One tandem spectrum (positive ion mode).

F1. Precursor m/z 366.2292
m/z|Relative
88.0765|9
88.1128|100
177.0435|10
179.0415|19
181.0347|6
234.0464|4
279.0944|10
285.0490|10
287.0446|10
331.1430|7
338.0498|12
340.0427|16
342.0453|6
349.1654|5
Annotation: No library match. Formula: undetermined. Low-mass fragments fit 88.1128 C5H14N+, 88.0765 C4H10NO+. Eluted at 0.4 min.

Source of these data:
Run type: pooled QC
Data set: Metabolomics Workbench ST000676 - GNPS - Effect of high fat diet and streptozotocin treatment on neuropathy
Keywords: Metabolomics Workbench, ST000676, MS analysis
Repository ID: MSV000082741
